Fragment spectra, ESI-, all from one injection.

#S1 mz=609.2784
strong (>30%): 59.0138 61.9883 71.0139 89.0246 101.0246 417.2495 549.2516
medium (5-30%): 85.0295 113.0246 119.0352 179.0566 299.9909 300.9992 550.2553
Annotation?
Ion formula C27H45O15-; adduct and structure open. Collision energy 27.5.
Peaks:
- m/z 59.0138 C2H3O2-
- m/z 71.0139 C3H3O2-
- m/z 85.0295 C4H5O2-
- m/z 89.0246 C3H5O3-
- m/z 101.0246 C4H5O3-
- m/z 113.0246 C5H5O3-
- m/z 119.0352 C4H7O4-
- m/z 179.0566 C6H11O6-
- m/z 417.2495 C21H37O8-

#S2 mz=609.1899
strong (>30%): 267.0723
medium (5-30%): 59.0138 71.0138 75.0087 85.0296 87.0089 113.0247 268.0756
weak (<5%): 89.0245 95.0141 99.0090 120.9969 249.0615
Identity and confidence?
Small ions: 113.0247 C5H5O3-, 87.0089 C3H3O3-, 85.0296 C4H5O2-, 75.0087 C2H3O3-, 71.0138 C3H3O2-, 59.0138 C2H3O2-. Possible markers: 113.0247 (hexuronic acid or hexose fragment). Candidate ion formulas, none certain: C22H33N4O16- (score 0.47, explains 96%). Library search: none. Collision energy 27.5.

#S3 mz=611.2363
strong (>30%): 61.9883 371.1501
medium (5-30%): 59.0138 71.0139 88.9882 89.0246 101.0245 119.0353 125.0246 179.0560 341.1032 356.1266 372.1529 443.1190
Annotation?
Small ions: 125.0246 C6H5O3-, 119.0353 C4H7O4-, 101.0245 C4H5O3-, 89.0246 C3H5O3-, 71.0139 C3H3O2-, 59.0138 C2H3O2-. Possible markers: 89.0246 (lactate). Formula: undetermined. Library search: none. Collision energy 27.5.

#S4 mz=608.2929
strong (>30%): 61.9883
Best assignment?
Candidate ion formulas, none certain: C27H46NO14- (score 0.49, explains 100%); C28H50NO9S2- (score 0.11, explains 100%). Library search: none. Collision energy 27.5.

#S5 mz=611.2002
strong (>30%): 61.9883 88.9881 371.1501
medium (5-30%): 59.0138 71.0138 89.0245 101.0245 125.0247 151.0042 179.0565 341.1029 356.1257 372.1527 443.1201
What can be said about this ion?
Small ions: 125.0247 C6H5O3-, 101.0245 C4H5O3-, 89.0245 C3H5O3-, 71.0138 C3H3O2-, 59.0138 C2H3O2-. Possible markers: 89.0245 (lactate). Formula: undetermined. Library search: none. Collision energy 27.5.

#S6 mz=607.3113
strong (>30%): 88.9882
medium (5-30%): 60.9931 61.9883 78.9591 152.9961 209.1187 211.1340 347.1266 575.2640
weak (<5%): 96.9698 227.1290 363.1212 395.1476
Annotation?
Ion formula probably C32H47O11-. Collision energy 27.5.
Peaks:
- m/z 60.9931 CHO3-
- m/z 88.9882 C2HO4-
- m/z 209.1187 C12H17O3-
- m/z 211.1340 C12H19O3-

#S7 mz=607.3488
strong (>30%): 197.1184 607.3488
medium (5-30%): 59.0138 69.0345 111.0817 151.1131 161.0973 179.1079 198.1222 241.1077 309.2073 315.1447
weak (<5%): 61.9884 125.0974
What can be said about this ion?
Candidate ion formulas, none certain: C33H51O10- (score 0.84, explains 92%). Top candidate: [M-H]- of C33H52O10. If C33H51O10-: main product ions: 315.1447 C15H23O7-, 309.2073 C18H29O4-, 241.1077 C12H17O5-, 197.1184 C11H17O3-, 179.1079 C11H15O2-, 161.0973 C11H13O-, 151.1131 C10H15O-, 111.0817 C7H11O-, 69.0345 C4H5O-, 59.0138 C2H3O2-. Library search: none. Collision energy 27.5.

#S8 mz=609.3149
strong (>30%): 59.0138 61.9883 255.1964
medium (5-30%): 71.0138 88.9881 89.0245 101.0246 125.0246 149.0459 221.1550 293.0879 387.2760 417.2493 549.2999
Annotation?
Small ions: 149.0459 C5H9O5-, 125.0246 C6H5O3-, 101.0246 C4H5O3-, 89.0245 C3H5O3-, 71.0138 C3H3O2-, 59.0138 C2H3O2-. Possible markers: 89.0245 (lactate). Formula: undetermined. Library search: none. Collision energy 27.5.

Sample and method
Organism listed for the study: Quercus aliena var. acutiserrata
Mass spectrometer: Q Exactive
Data set: Reference metabolome of Quercus aliena var. acutiserrata, several tissues, redundant spectra removed
